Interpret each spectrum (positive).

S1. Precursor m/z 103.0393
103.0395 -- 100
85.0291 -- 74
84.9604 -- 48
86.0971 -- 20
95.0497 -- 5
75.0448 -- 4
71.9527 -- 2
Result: Mass differences fit H2O to 85.0291. Fragments with one fitting formula: 85.0291 C4H5O2+. It comes off at 0.8 min.

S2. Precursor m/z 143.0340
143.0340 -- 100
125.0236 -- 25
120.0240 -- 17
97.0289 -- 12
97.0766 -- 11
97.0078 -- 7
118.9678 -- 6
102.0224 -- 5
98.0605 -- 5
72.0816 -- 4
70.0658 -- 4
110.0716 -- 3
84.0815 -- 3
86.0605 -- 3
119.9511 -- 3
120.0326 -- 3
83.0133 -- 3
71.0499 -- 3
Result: Mass differences fit H2O to 125.0236, CH2O2 to 97.0289, C2H4O2 to 83.0133. Fragments with one fitting formula: 125.0236 C6H5O3+, 97.0289 C5H5O2+, 83.0133 C4H3O2+, 71.0499 C4H7O+. It comes off at 0.8 min.

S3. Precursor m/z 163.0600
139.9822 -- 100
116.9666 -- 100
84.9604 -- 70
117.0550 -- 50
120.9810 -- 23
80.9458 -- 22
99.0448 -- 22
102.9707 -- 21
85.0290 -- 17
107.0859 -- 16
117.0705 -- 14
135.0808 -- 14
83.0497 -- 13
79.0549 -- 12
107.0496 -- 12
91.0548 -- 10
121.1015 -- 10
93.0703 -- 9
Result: Best ion formula, uncertain: C6H11O5+. Much of the strong signal is not assigned to this ion. It comes off at 0.8 min.

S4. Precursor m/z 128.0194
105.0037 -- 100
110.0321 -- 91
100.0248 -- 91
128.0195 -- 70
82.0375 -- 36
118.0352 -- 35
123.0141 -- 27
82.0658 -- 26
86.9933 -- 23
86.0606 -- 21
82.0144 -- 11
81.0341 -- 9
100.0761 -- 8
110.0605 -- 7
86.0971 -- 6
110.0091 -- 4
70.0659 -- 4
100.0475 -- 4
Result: Reads as magnesium adduct ion (MgC3H6NO3+). Estimated probability 0.63. It comes off at 0.8 min.

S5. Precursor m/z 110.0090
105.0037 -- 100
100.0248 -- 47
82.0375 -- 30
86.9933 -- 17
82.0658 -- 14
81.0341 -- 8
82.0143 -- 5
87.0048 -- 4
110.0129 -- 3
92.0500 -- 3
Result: Reads as magnesium adduct ion (MgC3H4NO2+). Estimated probability 0.96. It comes off at 0.8 min.

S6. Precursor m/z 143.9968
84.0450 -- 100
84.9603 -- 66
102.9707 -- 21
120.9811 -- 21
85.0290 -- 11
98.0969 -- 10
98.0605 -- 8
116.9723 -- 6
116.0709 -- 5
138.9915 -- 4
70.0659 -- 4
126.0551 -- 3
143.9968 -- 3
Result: Reads as calcium adduct ion (CaC4H5N2Na+). This scan alone may not settle the call. Estimated probability 0.78. It comes off at 0.8 min.

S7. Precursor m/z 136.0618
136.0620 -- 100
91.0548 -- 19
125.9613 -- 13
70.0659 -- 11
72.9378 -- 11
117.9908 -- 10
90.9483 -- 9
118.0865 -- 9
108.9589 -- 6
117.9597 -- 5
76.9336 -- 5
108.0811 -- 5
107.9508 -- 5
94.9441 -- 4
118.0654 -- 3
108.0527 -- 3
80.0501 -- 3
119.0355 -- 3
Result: Best ion formula, uncertain: C5H6N5+. It comes off at 0.8 min.

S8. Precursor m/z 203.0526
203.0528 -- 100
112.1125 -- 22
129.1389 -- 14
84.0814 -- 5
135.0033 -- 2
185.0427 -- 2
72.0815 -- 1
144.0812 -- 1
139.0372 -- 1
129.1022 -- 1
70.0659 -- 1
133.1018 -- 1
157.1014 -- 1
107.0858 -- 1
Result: Not annotated. It comes off at 0.9 min.

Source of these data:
Species: Streptomyces pratensis
Instrument: Q Exactive
Extract: PBS
Medium: SY
Genotype: wild type
Project: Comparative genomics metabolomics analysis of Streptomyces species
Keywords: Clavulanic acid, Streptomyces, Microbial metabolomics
